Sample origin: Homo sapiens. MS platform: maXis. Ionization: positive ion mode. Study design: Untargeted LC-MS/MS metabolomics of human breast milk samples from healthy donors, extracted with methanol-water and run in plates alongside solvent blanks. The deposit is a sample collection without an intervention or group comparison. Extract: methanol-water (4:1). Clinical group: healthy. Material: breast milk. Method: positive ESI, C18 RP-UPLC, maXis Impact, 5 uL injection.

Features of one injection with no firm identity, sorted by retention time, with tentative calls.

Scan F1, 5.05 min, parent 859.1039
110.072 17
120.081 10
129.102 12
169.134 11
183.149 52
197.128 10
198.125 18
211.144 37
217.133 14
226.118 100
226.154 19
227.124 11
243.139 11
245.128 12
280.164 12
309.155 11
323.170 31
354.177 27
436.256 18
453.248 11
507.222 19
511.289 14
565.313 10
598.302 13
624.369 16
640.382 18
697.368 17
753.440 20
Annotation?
Low-mass fragments fit 169.134 C9H17N2O+, 120.081 C8H10N+.

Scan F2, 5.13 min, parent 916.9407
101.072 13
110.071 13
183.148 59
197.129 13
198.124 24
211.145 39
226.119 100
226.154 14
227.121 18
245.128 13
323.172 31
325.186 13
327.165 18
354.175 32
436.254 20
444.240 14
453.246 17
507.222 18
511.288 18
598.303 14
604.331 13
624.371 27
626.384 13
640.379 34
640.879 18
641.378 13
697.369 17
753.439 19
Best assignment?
Not annotated.

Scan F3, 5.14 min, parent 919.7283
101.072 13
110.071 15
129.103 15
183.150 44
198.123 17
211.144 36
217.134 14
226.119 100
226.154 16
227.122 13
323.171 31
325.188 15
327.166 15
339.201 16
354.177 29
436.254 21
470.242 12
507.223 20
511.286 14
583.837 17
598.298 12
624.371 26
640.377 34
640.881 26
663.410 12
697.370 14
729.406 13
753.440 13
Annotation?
Low-mass fragments fit 129.103 C6H13N2O+, 110.071 C5H8N3+.

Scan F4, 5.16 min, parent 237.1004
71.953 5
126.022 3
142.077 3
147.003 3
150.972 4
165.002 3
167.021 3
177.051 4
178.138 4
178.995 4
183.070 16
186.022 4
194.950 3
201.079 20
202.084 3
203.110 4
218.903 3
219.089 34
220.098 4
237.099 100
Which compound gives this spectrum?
Neutral losses: H2O to 219.089, 2 H2O to 201.079, 3 H2O to 183.070.

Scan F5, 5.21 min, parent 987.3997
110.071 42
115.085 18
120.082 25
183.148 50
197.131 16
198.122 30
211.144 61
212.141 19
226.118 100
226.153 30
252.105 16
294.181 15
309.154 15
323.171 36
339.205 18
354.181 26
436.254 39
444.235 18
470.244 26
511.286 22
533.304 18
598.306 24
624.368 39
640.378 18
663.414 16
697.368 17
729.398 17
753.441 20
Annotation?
Low-mass fragments fit 110.071 C5H8N3+. Possible markers: 110.071 (histidine immonium).

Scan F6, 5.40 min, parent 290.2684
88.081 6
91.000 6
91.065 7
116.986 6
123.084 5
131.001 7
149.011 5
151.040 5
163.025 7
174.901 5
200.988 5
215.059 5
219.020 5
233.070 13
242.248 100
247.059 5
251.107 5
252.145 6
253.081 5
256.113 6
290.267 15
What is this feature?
Ion formula probably C16H36NO3+. This scan alone may not settle the call. Confidence 0.88.

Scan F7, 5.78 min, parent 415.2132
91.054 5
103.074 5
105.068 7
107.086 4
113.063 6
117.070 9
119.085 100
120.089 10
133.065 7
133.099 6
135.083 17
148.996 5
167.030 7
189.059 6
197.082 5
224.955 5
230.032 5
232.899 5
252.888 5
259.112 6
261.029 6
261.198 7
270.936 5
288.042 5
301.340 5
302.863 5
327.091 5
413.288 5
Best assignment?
Likely formula C24H30O6 ([M+H]+, ion C24H31O6+). This scan alone may not settle the call. Confidence 0.71.
Structure candidates, most likely first: 0.20 Dimethyldibenzylidene sorbitol, Cc1ccc(C2OC3COC(c4ccc(C)c(C)c4)OC3C(C(O)CO)O2)cc1C as [M+H]+; 0.07 Gelomulide O, CC(=O)OC1CC(OC(C)=O)C2(C)C(CCC34OC3C3=C(C)C(=O)OC3CC42)C1(C)C as [M+H-H2O]+; 0.73 none of these

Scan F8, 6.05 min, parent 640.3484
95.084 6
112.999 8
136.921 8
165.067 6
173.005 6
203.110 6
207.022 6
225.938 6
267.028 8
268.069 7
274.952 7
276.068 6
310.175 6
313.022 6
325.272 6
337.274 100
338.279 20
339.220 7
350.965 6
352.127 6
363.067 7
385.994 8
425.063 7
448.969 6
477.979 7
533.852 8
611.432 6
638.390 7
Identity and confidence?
Composition C29H55NO12P+; not identified further. This scan alone may not settle the call. Confidence 0.92.

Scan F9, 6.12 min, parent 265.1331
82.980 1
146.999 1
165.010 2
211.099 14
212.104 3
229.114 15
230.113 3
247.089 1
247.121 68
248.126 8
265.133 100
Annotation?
Ion formula probably C17H17N2O+. This scan alone may not settle the call.

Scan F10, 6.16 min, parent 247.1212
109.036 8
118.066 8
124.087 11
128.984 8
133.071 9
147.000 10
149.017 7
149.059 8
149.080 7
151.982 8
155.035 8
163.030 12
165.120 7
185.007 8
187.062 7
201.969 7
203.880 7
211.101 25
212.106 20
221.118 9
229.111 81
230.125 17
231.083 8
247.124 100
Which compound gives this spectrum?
Neutral losses: H2O to 229.111, 2 H2O to 211.101.

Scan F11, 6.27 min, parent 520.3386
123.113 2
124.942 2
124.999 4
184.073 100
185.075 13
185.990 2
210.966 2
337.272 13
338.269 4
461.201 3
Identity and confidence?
Likely the lipid LPC 18:2 (C26H50NO7P, [M+H]+). Confidence 0.81.

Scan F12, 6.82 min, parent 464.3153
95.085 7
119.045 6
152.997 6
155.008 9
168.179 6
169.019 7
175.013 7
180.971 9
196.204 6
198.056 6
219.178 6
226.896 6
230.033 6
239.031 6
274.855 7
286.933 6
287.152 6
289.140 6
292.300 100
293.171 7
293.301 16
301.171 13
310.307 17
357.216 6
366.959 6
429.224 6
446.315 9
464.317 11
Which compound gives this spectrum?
A weak lead: LPE O-18:2, C23H46NO6P, [M+H]+. This scan alone may not settle the call. Confidence 0.60.

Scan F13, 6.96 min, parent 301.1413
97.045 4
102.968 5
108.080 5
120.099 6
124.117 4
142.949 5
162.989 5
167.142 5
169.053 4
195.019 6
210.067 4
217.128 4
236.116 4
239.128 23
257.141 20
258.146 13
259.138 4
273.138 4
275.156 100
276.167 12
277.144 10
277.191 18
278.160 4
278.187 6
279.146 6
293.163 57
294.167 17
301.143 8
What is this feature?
Composition C16H22NaO4+; not identified further. Another ion of the same compound would help confirm this. Much of the strong signal is not assigned to this ion.

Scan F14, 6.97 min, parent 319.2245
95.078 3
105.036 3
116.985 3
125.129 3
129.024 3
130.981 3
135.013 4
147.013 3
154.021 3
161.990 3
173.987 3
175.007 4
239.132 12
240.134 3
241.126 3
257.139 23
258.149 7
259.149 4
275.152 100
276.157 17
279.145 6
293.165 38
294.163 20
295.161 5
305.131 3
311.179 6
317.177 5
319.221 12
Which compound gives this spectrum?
Ion formula probably C18H32NaO3+. Another ion of the same compound would help confirm this. Much of the strong signal is not assigned to this ion.

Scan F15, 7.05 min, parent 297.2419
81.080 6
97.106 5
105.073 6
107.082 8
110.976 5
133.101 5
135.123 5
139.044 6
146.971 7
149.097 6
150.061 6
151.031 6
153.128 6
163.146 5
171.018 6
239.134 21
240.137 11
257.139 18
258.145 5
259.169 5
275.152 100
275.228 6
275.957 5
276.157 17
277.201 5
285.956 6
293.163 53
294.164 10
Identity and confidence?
Ion formula probably C18H33O3+. This scan alone may not settle the call. Much of the strong signal is not assigned to this ion.

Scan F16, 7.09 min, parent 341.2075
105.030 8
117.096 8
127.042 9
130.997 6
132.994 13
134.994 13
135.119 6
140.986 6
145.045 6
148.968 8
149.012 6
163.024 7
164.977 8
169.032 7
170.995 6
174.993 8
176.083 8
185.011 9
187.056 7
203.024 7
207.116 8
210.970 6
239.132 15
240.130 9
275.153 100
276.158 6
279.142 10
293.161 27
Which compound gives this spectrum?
Candidate ion formulas, none certain: C17H29N2O5+ 0.08.

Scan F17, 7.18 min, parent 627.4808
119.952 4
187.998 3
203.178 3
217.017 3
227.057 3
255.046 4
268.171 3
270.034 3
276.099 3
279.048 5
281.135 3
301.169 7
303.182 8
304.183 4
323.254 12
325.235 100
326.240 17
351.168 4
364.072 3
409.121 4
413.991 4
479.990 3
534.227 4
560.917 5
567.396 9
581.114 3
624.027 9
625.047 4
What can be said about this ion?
Ion formula probably C34H68NaO8+. This scan alone may not settle the call. Confidence 0.74.

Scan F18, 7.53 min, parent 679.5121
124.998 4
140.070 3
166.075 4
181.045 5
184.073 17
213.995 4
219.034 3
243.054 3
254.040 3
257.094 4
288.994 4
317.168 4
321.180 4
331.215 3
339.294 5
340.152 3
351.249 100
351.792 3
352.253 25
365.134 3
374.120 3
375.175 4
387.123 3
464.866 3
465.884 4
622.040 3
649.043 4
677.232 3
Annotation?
Ion formula probably C38H72NaO8+. This scan alone may not settle the call.

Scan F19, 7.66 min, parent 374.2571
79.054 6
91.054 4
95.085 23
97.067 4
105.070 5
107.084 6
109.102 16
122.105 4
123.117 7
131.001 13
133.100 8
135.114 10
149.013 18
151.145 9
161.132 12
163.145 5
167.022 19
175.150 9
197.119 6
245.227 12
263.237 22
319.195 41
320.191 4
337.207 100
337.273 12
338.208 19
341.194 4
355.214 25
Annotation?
Low-mass fragments fit 161.132 C12H17+, 123.117 C9H15+, 109.102 C8H13+, 95.085 C7H11+, 79.054 C6H7+.
